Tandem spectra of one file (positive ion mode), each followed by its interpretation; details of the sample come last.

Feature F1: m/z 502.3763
85.1015: 263 [C6H13+] | 87.0442: 65 [C4H7O2+] | 89.0599: 999 | 91.0545: 46 [C7H7+] | 93.0700: 103 [C7H9+] | 95.0856: 48 [C7H11+] | 121.0650: 627 [C8H9O+] | 133.0861: 535 | 135.0807: 51 [C9H11O+] | 147.0807: 139 [C10H11O+]
149.0966: 48 [C10H13O+] | 163.1121: 41 [C11H15O+] | 165.0913: 366 [C10H13O2+] | 177.1125: 122 | 209.1178: 104 [C12H17O3+] | 247.2063: 314 [C17H27O+] | 271.1540: 45 [C14H23O5+] | 291.2324: 322 | 335.2608: 50 | 359.2072: 401 [C18H31O7+]
415.1847: 58 | 485.3489: 239 [C27H49O7+ (loss of NH3)]
Annotation?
Tentatively CCCCCCCCCc1ccc(OCCOCCOCCOCCOCCOCCO)cc1 or a related isomer (C27H48O7, [M+NH4]+). Likely class: Benzene and substituted derivatives. Confidence 0.51. It comes off at 384 s.
Ranked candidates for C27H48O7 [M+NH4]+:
- CCCCCCC(C)(C)c1ccc(OCCOCCOCCOCCOCCOCCO)cc1, p=0.21
- CCCCCCCCCc1ccc(OCCOCCOCCOCCOCCOCCO)cc1, p=0.14
- none of these, p=0.65

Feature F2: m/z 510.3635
85.1015: 255 [C6H13+] | 89.0599: 508 [C4H9O2+] | 97.1012: 43 [C7H13+] | 99.0442: 232 [C5H7O2+] | 99.1168: 45 [C7H15+] | 101.0236: 55 [C4H5O3+] | 117.0912: 70 [C6H13O2+] | 133.0861: 216 [C6H13O3+] | 145.0498: 999 [C6H9O4+] | 155.1796: 60 [C11H23+]
177.1121: 48 [C8H17O4+] | 189.0760: 70 [C8H13O5+] | 221.1375: 32 | 233.1020: 42 [C10H17O6+] | 239.1490: 66 [C10H23O6+] | 243.2323: 42 [C15H31O2+] | 287.2582: 79 [C17H35O3+] | 321.1550: 64 | 393.3214: 81 [C21H45O6+]
Identity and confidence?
Ion formula probably C25H52NO9+. This spectrum alone may not be enough to confirm it. Confidence 0.56. It comes off at 385 s.

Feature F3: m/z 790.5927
85.1014: 266 [C6H13+] | 87.0443: 145 [C4H7O2+] | 89.0599: 999 [C4H9O2+] | 97.1013: 42 [C7H13+] | 117.0912: 92 [C6H13O2+] | 131.0704: 34 | 133.0861: 492 [C6H13O3+] | 177.1123: 135 [C8H17O4+] | 773.5674: 38 | 790.5907: 54 [precursor]
Best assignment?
Likely formula C39H80O14 ([M+NH4]+, ion C39H84NO14+). Confidence 0.84. It comes off at 385 s.
Ranked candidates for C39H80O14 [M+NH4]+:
- CCCCCCCCCCCCCOCCOCCOCCOCCOCCOCCOCCOCCOCCOCCOCCOCCOCCO, p=0.45
- CC(C)CCCCCCCCCCOCCOCCOCCOCCOCCOCCOCCOCCOCCOCCOCCOCCOCCO, p=0.05
- none of these, p=0.50

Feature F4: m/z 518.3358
83.0857: 31 | 85.1014: 175 [C6H13+] | 89.0599: 999 [C4H9O2+] | 97.1015: 37 | 133.0861: 519 [C6H13O3+] | 151.0968: 38 | 177.1126: 108 [C8H17O4+] | 195.1226: 34 | 239.1495: 198 [C10H23O6+] | 271.2643: 67 [C17H35O2+]
421.3530: 748 [C23H49O6+ (loss of H3NO3S)]
What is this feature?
Likely CCCCCCCCCCCCCOCCOCCOCCOCCOCCOS(=O)(=O)O or a close isomer (C23H48O9S, [M+NH4]+). Likely class: Organic sulfuric acids and derivatives. Confidence 0.70. It comes off at 386 s.
Ranked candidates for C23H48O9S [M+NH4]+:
- CCCCCCCCCCCCCOCCOCCOCCOCCOCCOS(=O)(=O)O, p=0.70
- none of these, p=0.30

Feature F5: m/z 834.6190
83.0859: 37 | 85.1014: 231 [C6H13+] | 87.0442: 177 [C4H7O2+] | 89.0599: 999 [C4H9O2+] | 99.1170: 32 | 101.0600: 35 | 117.0909: 93 [C6H13O2+] | 131.0706: 35 | 133.0861: 514 [C6H13O3+] | 177.1126: 149 [C8H17O4+]
184.0737: 43 | 834.6100: 46 [precursor]
Annotation?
Tentatively CCCCCCCCCCCCCOCCOCCOCCOCCOCCOCCOCCOCCOCCOCCOCCOCCOCCOCCO or a related isomer (C41H84O15, [M+NH4]+). Likely class: Organooxygen compounds. Confidence 0.51. It comes off at 388 s.
Ranked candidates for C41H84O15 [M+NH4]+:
- CCCCCCCCCCCCCOCCOCCOCCOCCOCCOCCOCCOCCOCCOCCOCCOCCOCCOCCO, p=0.37
- CC(C)CCCCCCCCCCOCCOCCOCCOCCOCCOCCOCCOCCOCCOCCOCCOCCOCCOCCO, p=0.05
- none of these, p=0.58

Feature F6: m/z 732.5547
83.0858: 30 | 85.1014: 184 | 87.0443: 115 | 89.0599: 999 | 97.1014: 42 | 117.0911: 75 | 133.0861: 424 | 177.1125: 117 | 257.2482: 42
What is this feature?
Formula candidates: C40H79NO8P+, score 0.86. If right, neutral C40H78NO8P, [M+H]+. Under C40H79NO8P+: peaks explained: 257.2482 C16H33O2+, 117.0911 C6H13O2+, 97.1014 C7H13+, 87.0443 C4H7O2+, 85.1014 C6H13+. It comes off at 389 s.

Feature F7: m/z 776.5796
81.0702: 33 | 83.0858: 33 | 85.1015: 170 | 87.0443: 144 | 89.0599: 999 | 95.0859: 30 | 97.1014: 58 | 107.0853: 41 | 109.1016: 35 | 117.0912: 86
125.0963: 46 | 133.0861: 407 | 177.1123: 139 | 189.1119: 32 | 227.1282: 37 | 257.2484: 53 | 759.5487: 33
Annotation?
Small ions: 133.0861 C6H13O3+, 117.0912 C6H13O2+, 97.1014 C7H13+, 89.0599 C4H9O2+, 87.0443 C4H7O2+, 85.1015 C6H13+. It comes off at 389 s.

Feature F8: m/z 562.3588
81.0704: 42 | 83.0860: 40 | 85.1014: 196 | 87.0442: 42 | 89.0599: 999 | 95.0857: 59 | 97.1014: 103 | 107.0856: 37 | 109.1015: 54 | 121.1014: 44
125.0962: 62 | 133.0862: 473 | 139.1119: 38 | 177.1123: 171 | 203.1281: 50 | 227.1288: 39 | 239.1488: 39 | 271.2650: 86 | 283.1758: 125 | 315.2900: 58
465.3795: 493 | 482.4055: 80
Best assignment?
Small ions: 133.0862 C6H13O3+, 109.1015 C8H13+, 97.1014 C7H13+, 95.0857 C7H11+, 89.0599 C4H9O2+, 85.1014 C6H13+. It comes off at 389 s.

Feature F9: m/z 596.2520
105.0337: 553 [C7H5O+] | 149.0600: 999 [C9H9O2+] | 163.0756: 834 [C10H11O2+] | 193.0861: 136 [C11H13O3+]
Identity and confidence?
Likely formula C32H34O10 ([M+NH4]+, ion C32H38NO10+). Confidence 0.88. It comes off at 390 s.

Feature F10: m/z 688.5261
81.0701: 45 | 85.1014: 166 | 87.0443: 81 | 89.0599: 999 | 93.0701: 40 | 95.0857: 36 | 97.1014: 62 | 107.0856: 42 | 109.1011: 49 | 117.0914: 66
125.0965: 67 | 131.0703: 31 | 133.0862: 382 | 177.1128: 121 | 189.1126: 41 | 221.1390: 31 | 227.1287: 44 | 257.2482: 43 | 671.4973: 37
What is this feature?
Small ions: 133.0862 C6H13O3+, 117.0914 C6H13O2+, 97.1014 C7H13+, 89.0599 C4H9O2+, 87.0443 C4H7O2+, 85.1014 C6H13+. It comes off at 391 s.

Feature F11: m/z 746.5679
83.0859: 36 | 85.1014: 237 [C6H13+] | 87.0443: 120 [C4H7O2+] | 89.0599: 999 [C4H9O2+] | 97.1014: 47 [C7H13+] | 111.1172: 31 | 117.0912: 91 [C6H13O2+] | 125.0963: 43 | 133.0861: 497 [C6H13O3+] | 177.1125: 129 [C8H17O4+]
227.1286: 40 | 729.5414: 37 | 746.5616: 39 [precursor]
Which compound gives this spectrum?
Tentatively CCCCCCCCCCCCCOCCOCCOCCOCCOCCOCCOCCOCCOCCOCCOCCOCCO or a related isomer (C37H76O13, [M+NH4]+). Confidence 0.50. It comes off at 391 s.
Ranked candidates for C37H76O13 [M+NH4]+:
- CCCCCCCCCCCCCOCCOCCOCCOCCOCCOCCOCCOCCOCCOCCOCCOCCO, p=0.37
- CC(C)CCCCCCCCCCOCCOCCOCCOCCOCCOCCOCCOCCOCCOCCOCCOCCO, p=0.04
- none of these, p=0.59

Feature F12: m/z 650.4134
83.0859: 45 [C6H11+] | 85.1014: 205 [C6H13+] | 87.0445: 40 [C4H7O2+] | 89.0599: 999 [C4H9O2+] | 95.0859: 46 [C7H11+] | 97.1016: 44 [C7H13+] | 105.0703: 31 | 107.0857: 38 | 111.1170: 33 | 117.0912: 45 [C6H13O2+]
125.0964: 35 | 133.0861: 530 [C6H13O3+] | 177.1125: 146 [C8H17O4+] | 184.0740: 32 | 221.1387: 31 | 271.2649: 50 | 283.1752: 36 | 315.2914: 40 | 371.2298: 52 | 553.4317: 334 [C29H61O9+ (loss of H3NO3S)]
570.4587: 170
Best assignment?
Tentatively CCCCCCCCCCCCCOCCOCCOCCOCCOCCOCCOCCOCCOS(=O)(=O)O or a related isomer (C29H60O12S, [M+NH4]+). Likely class: Organic sulfuric acids and derivatives. Confidence 0.51. It comes off at 392 s.
Ranked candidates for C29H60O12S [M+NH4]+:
- CCCCCCCCCCCCCOCCOCCOCCOCCOCCOCCOCCOCCOS(=O)(=O)O, p=0.40
- none of these, p=0.60

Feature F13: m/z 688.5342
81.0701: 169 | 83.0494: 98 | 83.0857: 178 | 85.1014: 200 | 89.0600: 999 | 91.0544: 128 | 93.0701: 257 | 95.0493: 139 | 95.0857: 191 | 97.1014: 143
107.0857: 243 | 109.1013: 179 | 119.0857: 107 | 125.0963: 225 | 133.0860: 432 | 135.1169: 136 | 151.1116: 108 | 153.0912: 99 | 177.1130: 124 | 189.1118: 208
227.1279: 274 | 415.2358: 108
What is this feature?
Small ions: 135.1169 C10H15+, 133.0860 C6H13O3+, 119.0857 C9H11+, 109.1013 C8H13+, 107.0857 C8H11+, 97.1014 C7H13+, 95.0857 C7H11+, 95.0493 C6H7O+, 93.0701 C7H9+, 91.0544 C7H7+, 89.0600 C4H9O2+, 85.1014 C6H13+, 83.0857 C6H11+, 83.0494 C5H7O+, 81.0701 C6H9+. It comes off at 392 s.

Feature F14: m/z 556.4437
85.1014: 191 [C6H13+] | 87.0443: 53 [C4H7O2+] | 89.0599: 999 [C4H9O2+] | 117.0912: 43 [C6H13O2+] | 133.0861: 399 [C6H13O3+] | 177.1124: 119 [C8H17O4+] | 257.2477: 45 [C16H33O2+] | 371.2282: 44 [C16H35O9+] | 539.4163: 70 [C28H59O9+ (loss of NH3)]
What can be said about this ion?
Tentatively Octaethylene glycol monododecyl ether, CCCCCCCCCCCCOCCOCCOCCOCCOCCOCCOCCOCCO or a related isomer (C28H58O9, [M+NH4]+). Likely class: Organooxygen compounds. Confidence 0.58. It comes off at 393 s.
Ranked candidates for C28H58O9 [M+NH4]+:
- Octaethylene glycol monododecyl ether, CCCCCCCCCCCCOCCOCCOCCOCCOCCOCCOCCOCCO, p=0.58
- none of these, p=0.42

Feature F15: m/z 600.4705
85.1014: 175 [C6H13+] | 87.0442: 71 [C4H7O2+] | 89.0599: 999 [C4H9O2+] | 97.1013: 33 | 117.0912: 59 [C6H13O2+] | 133.0861: 460 [C6H13O3+] | 177.1125: 145 [C8H17O4+] | 257.2481: 42 [C16H33O2+] | 301.2743: 37 | 415.2534: 38
583.4417: 69 [C30H63O10+ (loss of NH3)]
Which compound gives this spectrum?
Tentatively CCCCCCCCCCOCC(C)OCC(C)OCCOCCOCCOCCOCCOCCOCCO or a related isomer (C30H62O10, [M+NH4]+). Likely class: Organooxygen compounds. Confidence 0.50. It comes off at 393 s.
Ranked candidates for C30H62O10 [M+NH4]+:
- CCCCCCCCCCOCC(C)OCC(C)OCCOCCOCCOCCOCCOCCOCCO, p=0.50
- Polidocanol, CCCCCCCCCCCCOCCOCCOCCOCCOCCOCCOCCOCCOCCO, p=0.03
- none of these, p=0.47

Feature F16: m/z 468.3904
85.1014: 174 [C6H13+] | 89.0599: 999 | 133.0861: 460 | 177.1124: 123 | 283.1756: 161 [C12H27O7+] | 451.3636: 107 [C24H51O7+ (loss of NH3)]
Which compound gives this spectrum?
Likely formula C24H50O7 ([M+NH4]+, ion C24H54NO7+). Likely class: Organooxygen compounds. Confidence 0.83. It comes off at 394 s.
Ranked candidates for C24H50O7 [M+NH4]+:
- Hexaethylene glycol monododecyl ether, CCCCCCCCCCCCOCCOCCOCCOCCOCCOCCO, p=0.38
- CCCCCCCCCCC(C)OCCOCCOCCOCCOCCOCCO (in silico), p=0.05
- none of these, p=0.57

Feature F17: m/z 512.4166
85.1014: 171 [C6H13+] | 87.0442: 34 | 89.0599: 999 [C4H9O2+] | 97.1014: 36 | 117.0911: 40 | 133.0861: 467 [C6H13O3+] | 177.1123: 126 [C8H17O4+] | 257.2478: 48 [C16H33O2+] | 301.2745: 37 | 327.2017: 78 [C14H31O8+]
495.3898: 135 [C26H55O8+ (loss of NH3)]
Annotation?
Likely Dodecylheptaglycol, CCCCCCCCCCCCOCCOCCOCCOCCOCCOCCOCCO or a close isomer (C26H54O8, [M+NH4]+). Likely class: Organooxygen compounds. Confidence 0.70. It comes off at 395 s.
Ranked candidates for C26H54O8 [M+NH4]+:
- Dodecylheptaglycol, CCCCCCCCCCCCOCCOCCOCCOCCOCCOCCOCCO, p=0.70
- none of these, p=0.30

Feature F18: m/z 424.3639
85.1014: 171 [C6H13+] | 89.0599: 999 | 133.0861: 471 | 151.0969: 44 [C6H15O4+] | 177.1125: 80 | 195.1233: 33 | 239.1493: 250 [C10H23O6+] | 407.3375: 141 [C22H47O6+ (loss of NH3)]
What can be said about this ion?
Likely Laureth-5, CCCCCCCCCCCCOCCOCCOCCOCCOCCO or a close isomer (C22H46O6, [M+NH4]+). Likely class: Organooxygen compounds. Confidence 0.82. It comes off at 395 s.
Ranked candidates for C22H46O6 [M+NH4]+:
- Laureth-5, CCCCCCCCCCCCOCCOCCOCCOCCOCCO, p=0.82
- none of these, p=0.18

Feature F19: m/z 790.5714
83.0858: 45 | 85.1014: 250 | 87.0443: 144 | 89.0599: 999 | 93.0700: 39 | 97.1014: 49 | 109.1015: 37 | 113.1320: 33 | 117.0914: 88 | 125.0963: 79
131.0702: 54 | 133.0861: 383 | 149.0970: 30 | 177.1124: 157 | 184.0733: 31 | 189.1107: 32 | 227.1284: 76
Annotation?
Small ions: 133.0861 C6H13O3+, 131.0702 C6H11O3+, 117.0914 C6H13O2+, 89.0599 C4H9O2+, 87.0443 C4H7O2+, 85.1014 C6H13+. It comes off at 395 s.

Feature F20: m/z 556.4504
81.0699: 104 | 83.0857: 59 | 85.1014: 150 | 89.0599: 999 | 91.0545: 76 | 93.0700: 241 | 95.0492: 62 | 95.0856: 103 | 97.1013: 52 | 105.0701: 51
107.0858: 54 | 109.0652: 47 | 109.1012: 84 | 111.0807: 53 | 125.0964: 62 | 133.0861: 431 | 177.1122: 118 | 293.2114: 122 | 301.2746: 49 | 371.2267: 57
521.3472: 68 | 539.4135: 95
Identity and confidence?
Small ions: 133.0861 C6H13O3+, 111.0807 C7H11O+, 109.1012 C8H13+, 107.0858 C8H11+, 105.0701 C8H9+, 97.1013 C7H13+, 95.0856 C7H11+, 95.0492 C6H7O+, 93.0700 C7H9+, 91.0545 C7H7+, 89.0599 C4H9O2+, 85.1014 C6H13+, 83.0857 C6H11+, 81.0699 C6H9+. It comes off at 396 s.

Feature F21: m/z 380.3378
85.1014: 213 [C6H13+] | 89.0599: 999 | 107.0704: 69 [C4H11O3+] | 133.0861: 380 | 151.0966: 60 [C6H15O4+] | 177.1124: 65 | 195.1230: 375 [C8H19O5+] | 363.3112: 208 [C20H43O5+ (loss of NH3)]
Identity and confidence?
Likely 3,6,9,12-Tetraoxatetracosan-1-ol, CCCCCCCCCCCCOCCOCCOCCOCCO or a close isomer (C20H42O5, [M+NH4]+). Likely class: Organooxygen compounds. Confidence 0.83. It comes off at 396 s.
Ranked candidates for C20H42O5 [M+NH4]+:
- 3,6,9,12-Tetraoxatetracosan-1-ol, CCCCCCCCCCCCOCCOCCOCCOCCO, p=0.83
- 2-[2-[2-[2-(3-methylundecoxy)ethoxy]ethoxy]ethoxy]ethanol, CCCCCCCCC(C)CCOCCOCCOCCOCCO, p=0.06
- none of these, p=0.11

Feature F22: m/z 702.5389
83.0858: 37 | 85.1014: 291 [C6H13+] | 87.0442: 106 [C4H7O2+] | 89.0599: 999 [C4H9O2+] | 97.1013: 46 [C7H13+] | 99.1170: 45 [C7H15+] | 117.0912: 109 [C6H13O2+] | 133.0861: 453 [C6H13O3+] | 177.1123: 137 [C8H17O4+] | 205.1073: 83 [C9H17O5+]
221.1387: 35 | 243.2327: 43 [C15H31O2+]
What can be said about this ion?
Likely formula C35H72O12 ([M+NH4]+, ion C35H76NO12+). Likely class: Organooxygen compounds. Confidence 0.80. It comes off at 396 s.
Ranked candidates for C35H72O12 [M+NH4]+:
- CCCCCCCCCCCCCOCCOCCOCCOCCOCCOCCOCCOCCOCCOCCOCCO, p=0.47
- CC(C)CCCCCCCCCCOCCOCCOCCOCCOCCOCCOCCOCCOCCOCCOCCO, p=0.04
- none of these, p=0.49

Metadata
Organism listed for the study: Homo sapiens
Mass spectrometer: Q Exactive
Sample: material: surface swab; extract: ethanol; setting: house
Data set: Homechem LCMS data
Keywords: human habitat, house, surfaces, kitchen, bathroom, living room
